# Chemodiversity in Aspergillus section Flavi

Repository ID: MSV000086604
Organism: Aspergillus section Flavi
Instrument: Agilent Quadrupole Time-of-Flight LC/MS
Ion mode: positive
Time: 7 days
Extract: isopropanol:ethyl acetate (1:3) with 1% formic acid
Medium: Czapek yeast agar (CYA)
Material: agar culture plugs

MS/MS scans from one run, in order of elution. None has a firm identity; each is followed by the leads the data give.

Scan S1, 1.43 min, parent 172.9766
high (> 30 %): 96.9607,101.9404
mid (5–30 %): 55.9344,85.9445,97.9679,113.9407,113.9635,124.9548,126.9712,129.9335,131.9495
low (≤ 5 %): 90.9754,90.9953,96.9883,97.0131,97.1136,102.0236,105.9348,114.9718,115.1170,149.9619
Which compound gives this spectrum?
Likely inorganic or metal-containing ion. Estimated probability 0.80.

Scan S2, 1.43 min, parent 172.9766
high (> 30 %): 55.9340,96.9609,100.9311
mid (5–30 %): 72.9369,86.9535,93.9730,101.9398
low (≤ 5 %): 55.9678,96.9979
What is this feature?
Likely inorganic or metal-containing ion. Estimated probability 0.80.

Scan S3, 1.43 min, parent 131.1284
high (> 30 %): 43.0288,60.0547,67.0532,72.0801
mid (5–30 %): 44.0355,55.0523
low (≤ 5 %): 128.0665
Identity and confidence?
[M+H]+ of C5H14N4; best candidate, uncertain: Agmatine, N=C(N)NCCCCN. Class: Organonitrogen compounds. Estimated probability 0.61.
Ranked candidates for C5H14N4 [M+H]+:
- Agmatine, N=C(N)NCCCCN 0.61
- not listed 0.39
Peak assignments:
- 72.0801 = C4H10N+ (CH5N3 lost)

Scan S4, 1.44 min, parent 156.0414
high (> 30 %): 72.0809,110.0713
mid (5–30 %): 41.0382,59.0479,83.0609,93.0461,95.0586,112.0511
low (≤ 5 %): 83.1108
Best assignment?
Tentative composition C3H11NO4P+. A better scan would help confirm this. Some main peaks are unassigned, so the spectrum may be mixed.

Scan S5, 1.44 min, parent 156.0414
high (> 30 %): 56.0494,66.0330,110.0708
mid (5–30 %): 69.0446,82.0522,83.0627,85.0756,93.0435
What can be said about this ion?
Tentative composition C3H11NO4P+. A better scan would help confirm this. Some main peaks are unassigned, so the spectrum may be mixed.

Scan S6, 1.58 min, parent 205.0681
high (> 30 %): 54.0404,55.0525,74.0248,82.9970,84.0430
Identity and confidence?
Tentative composition C6H14NaO6+. A better scan would help confirm this. Some main peaks are unassigned, so the spectrum may be mixed.

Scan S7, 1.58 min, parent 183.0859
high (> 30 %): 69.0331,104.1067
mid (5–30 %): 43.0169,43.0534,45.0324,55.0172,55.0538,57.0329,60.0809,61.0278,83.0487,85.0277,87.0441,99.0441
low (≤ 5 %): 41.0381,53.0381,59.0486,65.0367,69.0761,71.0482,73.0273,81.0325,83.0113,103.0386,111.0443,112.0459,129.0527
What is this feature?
[M+H]+ of C6H14O6; probably Mannitol, OCC(O)C(O)C(O)C(O)CO or a near isomer. Estimated probability 0.84.
Ranked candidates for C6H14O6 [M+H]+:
- Mannitol, OCC(O)C(O)C(O)C(O)CO 0.84
- not listed 0.16
Peak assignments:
- 43.0169 = C2H3O+
- 43.0534 = C3H7+
- 45.0324 = C2H5O+
- 55.0172 = C3H3O+
- 55.0538 = C4H7+
- 57.0329 = C3H5O+
- 61.0278 = C2H5O2+
- 69.0331 = C4H5O+
- 71.0482 = C4H7O+
- 83.0487 = C5H7O+
- 85.0277 = C4H5O2+ (C2H10O4 lost)
- 87.0441 = C4H7O2+ (C2H8O4 lost)
- 99.0441 = C5H7O2+ (CH8O4 lost)

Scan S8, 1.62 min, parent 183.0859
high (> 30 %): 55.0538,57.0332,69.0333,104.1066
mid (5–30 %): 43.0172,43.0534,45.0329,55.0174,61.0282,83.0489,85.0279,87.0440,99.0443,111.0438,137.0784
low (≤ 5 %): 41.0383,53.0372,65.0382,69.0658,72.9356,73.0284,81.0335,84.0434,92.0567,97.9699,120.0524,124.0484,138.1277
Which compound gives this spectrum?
[M+H]+ of C6H14O6; probably Mannitol, OCC(O)C(O)C(O)C(O)CO or a near isomer. Class: Organooxygen compounds. Estimated probability 0.82.
Ranked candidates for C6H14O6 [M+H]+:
- Mannitol, OCC(O)C(O)C(O)C(O)CO 0.82
- not listed 0.18
Peak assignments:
- 41.0383 = C3H5+
- 43.0172 = C2H3O+
- 43.0534 = C3H7+
- 45.0329 = C2H5O+
- 55.0174 = C3H3O+
- 55.0538 = C4H7+
- 57.0332 = C3H5O+
- 61.0282 = C2H5O2+
- 65.0382 = C5H5+
- 69.0333 = C4H5O+
- 73.0284 = C3H5O2+
- 83.0489 = C5H7O+
- 85.0279 = C4H5O2+ (C2H10O4 lost)
- 87.0440 = C4H7O2+ (C2H8O4 lost)
- 99.0443 = C5H7O2+ (CH8O4 lost)
- 111.0438 = C6H7O2+ (H8O4 lost)

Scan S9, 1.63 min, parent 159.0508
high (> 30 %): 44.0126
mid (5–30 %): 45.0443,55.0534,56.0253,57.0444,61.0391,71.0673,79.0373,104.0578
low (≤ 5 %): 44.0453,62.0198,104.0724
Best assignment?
[M+H]+ of C4H6N4O3; best candidate, uncertain: Allantoin, NC(=O)NC1N=C(O)N=C1O. Estimated probability 0.62.
Ranked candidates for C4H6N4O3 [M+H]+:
- Allantoin, NC(=O)NC1N=C(O)N=C1O 0.62
- not listed 0.38
Peak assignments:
- 44.0126 = CH2NO+
- 57.0444 = C2H5N2+

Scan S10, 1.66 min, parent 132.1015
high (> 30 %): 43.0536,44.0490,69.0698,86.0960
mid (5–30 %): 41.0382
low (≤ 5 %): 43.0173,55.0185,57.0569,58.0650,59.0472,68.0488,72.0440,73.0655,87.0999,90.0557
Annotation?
Tentatively Isoleucine, CCC(C)C(N)C(=O)O or a related isomer (C6H13NO2, [M+H]+). Class: Carboxylic acids and derivatives. Estimated probability 0.66.
Ranked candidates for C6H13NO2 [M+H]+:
- Isoleucine, CCC(C)C(N)C(=O)O 0.66
- Leucine, CC(C)CC(N)C(=O)O 0.16
- not listed 0.18
Peak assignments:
- 41.0382 = C3H5+ (C3H9NO2 lost)
- 43.0536 = C3H7+ (C3H7NO2 lost)
- 44.0490 = C2H6N+ (C4H8O2 lost)
- 69.0698 = C5H9+ (CH5NO2 lost)
- 86.0960 = C5H12N+ (CH2O2 lost)

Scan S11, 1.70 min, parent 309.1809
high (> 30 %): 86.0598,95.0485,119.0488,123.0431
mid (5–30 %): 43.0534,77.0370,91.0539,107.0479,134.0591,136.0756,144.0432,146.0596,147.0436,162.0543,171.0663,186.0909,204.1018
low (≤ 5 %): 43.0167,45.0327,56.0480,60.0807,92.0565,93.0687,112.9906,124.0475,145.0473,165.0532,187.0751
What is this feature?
Ion C16H25N2O4+, likely [M]+ of C16H25N2O4; structure open. A better scan would help confirm this. Estimated probability 0.89.
Ranked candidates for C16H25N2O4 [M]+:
- C[N+](C)(C)CCCC(=O)NC(Cc1ccc(O)cc1)C(=O)O (in silico) 0.21
- not listed 0.79
Peak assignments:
- 43.0534 = C3H7+
- 86.0598 = C4H8NO+
- 91.0539 = C7H7+
- 95.0485 = C6H7O+
- 107.0479 = C7H7O+
- 119.0488 = C8H7O+
- 123.0431 = C7H7O2+
- 134.0591 = C8H8NO+
- 136.0756 = C8H10NO+
- 144.0432 = C9H6NO+
- 146.0596 = C9H8NO+
- 147.0436 = C9H7O2+
- 162.0543 = C9H8NO2+
- 165.0532 = C9H9O3+
- 204.1018 = C12H14NO2+

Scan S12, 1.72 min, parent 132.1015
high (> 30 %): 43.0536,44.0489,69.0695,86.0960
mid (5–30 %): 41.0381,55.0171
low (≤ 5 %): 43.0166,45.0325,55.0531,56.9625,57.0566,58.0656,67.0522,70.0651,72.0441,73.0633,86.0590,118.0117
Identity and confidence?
Tentatively Isoleucine, CCC(C)C(N)C(=O)O or a related isomer (C6H13NO2, [M+H]+). Class: Carboxylic acids and derivatives. Estimated probability 0.66.
Ranked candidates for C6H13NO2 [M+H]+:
- Isoleucine, CCC(C)C(N)C(=O)O 0.66
- Leucine, CC(C)CC(N)C(=O)O 0.16
- not listed 0.18
Peak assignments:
- 41.0381 = C3H5+ (C3H9NO2 lost)
- 43.0536 = C3H7+ (C3H7NO2 lost)
- 44.0489 = C2H6N+ (C4H8O2 lost)
- 55.0171 = C3H3O+ (C3H11NO lost)
- 69.0695 = C5H9+ (CH5NO2 lost)
- 72.0441 = C3H6NO+ (C3H8O lost)
- 86.0960 = C5H12N+ (CH2O2 lost)

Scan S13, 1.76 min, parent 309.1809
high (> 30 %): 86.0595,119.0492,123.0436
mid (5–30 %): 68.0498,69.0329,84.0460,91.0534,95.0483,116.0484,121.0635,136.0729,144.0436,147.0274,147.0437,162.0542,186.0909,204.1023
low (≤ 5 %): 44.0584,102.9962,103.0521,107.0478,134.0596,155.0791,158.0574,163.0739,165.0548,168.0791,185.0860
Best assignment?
Ion C16H25N2O4+, likely [M]+ of C16H25N2O4; structure open. Class: Carboxylic acids and derivatives. A better scan would help confirm this. Estimated probability 0.89.
Ranked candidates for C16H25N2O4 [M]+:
- C[N+](C)(C)CCCC(=O)NC(Cc1ccc(O)cc1)C(=O)O (in silico) 0.21
- not listed 0.79
Peak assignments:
- 68.0498 = C4H6N+
- 69.0329 = C4H5O+
- 86.0595 = C4H8NO+
- 91.0534 = C7H7+
- 95.0483 = C6H7O+
- 116.0484 = C8H6N+
- 119.0492 = C8H7O+
- 121.0635 = C8H9O+
- 123.0436 = C7H7O2+
- 134.0596 = C8H8NO+
- 144.0436 = C9H6NO+
- 147.0437 = C9H7O2+
- 162.0542 = C9H8NO2+
- 163.0739 = C10H11O2+
- 165.0548 = C9H9O3+
- 204.1023 = C12H14NO2+

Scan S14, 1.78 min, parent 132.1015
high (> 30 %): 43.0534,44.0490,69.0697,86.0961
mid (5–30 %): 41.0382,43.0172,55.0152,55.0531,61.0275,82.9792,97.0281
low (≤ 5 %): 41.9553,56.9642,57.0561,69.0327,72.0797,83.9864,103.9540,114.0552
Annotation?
Tentatively Isoleucine, CCC(C)C(N)C(=O)O or a related isomer (C6H13NO2, [M+H]+). Class: Carboxylic acids and derivatives. Estimated probability 0.64.
Ranked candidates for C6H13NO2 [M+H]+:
- Isoleucine, CCC(C)C(N)C(=O)O 0.64
- Leucine, CC(C)CC(N)C(=O)O 0.16
- not listed 0.20
Peak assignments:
- 41.0382 = C3H5+ (C3H9NO2 lost)
- 43.0172 = C2H3O+ (C4H11NO lost)
- 43.0534 = C3H7+ (C3H7NO2 lost)
- 44.0490 = C2H6N+ (C4H8O2 lost)
- 55.0531 = C4H7+ (C2H7NO2 lost)
- 61.0275 = C2H5O2+ (C4H9N lost)
- 69.0697 = C5H9+ (CH5NO2 lost)
- 86.0961 = C5H12N+ (CH2O2 lost)

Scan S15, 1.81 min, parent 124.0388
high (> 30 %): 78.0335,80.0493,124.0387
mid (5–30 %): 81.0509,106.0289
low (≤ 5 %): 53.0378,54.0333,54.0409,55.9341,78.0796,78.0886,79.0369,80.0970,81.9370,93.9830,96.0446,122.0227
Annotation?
[M+H]+ of C6H5NO2, probably nicotinic acid, O=C(O)c1cccnc1. Class: Pyridines and derivatives. Estimated probability 0.88.
Ranked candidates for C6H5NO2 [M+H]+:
- nicotinic acid, O=C(O)c1cccnc1 0.88
- not listed 0.12
Peak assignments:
- 78.0335 = C5H4N+ (CH2O2 lost)
- 80.0493 = C5H6N+ (CO2 lost)
- 106.0289 = C6H4NO+ (H2O lost)
- 124.0387 = C6H6NO2+ (precursor)

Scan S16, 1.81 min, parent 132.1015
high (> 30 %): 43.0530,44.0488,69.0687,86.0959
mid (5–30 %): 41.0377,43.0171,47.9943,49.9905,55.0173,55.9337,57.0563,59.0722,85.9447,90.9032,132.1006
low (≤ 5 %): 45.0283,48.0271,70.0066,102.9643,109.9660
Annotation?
Tentatively Isoleucine, CCC(C)C(N)C(=O)O or a related isomer (C6H13NO2, [M+H]+). Class: Carboxylic acids and derivatives. Estimated probability 0.64.
Ranked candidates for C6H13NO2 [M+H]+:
- Isoleucine, CCC(C)C(N)C(=O)O 0.64
- Leucine, CC(C)CC(N)C(=O)O 0.16
- not listed 0.20
Peak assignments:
- 41.0377 = C3H5+ (C3H9NO2 lost)
- 43.0171 = C2H3O+ (C4H11NO lost)
- 44.0488 = C2H6N+ (C4H8O2 lost)
- 55.0173 = C3H3O+ (C3H11NO lost)
- 69.0687 = C5H9+ (CH5NO2 lost)
- 86.0959 = C5H12N+ (CH2O2 lost)
- 132.1006 = C6H14NO2+ (precursor)

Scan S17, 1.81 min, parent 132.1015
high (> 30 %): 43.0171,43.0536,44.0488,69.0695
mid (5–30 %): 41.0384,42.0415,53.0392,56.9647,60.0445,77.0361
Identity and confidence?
[M+H]+ of C6H13NO2; probably Leucine, CC(C)CC(N)C(=O)O or a near isomer. Estimated probability 0.79.
Ranked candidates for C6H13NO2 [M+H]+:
- Leucine, CC(C)CC(N)C(=O)O 0.79
- not listed 0.21
Peak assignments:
- 41.0384 = C3H5+ (C3H9NO2 lost)
- 43.0171 = C2H3O+ (C4H11NO lost)
- 43.0536 = C3H7+ (C3H7NO2 lost)
- 44.0488 = C2H6N+ (C4H8O2 lost)
- 53.0392 = C4H5+ (C2H9NO2 lost)
- 60.0445 = C2H6NO+ (C4H8O lost)
- 69.0695 = C5H9+ (CH5NO2 lost)

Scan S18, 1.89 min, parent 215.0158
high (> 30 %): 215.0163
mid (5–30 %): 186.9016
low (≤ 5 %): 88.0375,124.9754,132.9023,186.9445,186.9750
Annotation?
Tentative composition C6H8NaO7+. A better scan would help confirm this.

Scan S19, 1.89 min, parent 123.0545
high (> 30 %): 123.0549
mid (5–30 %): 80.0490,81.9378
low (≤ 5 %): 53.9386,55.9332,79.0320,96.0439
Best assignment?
[M+H]+ of C6H6N2O; best candidate, uncertain: Nicotinamide, NC(=O)c1cccnc1.
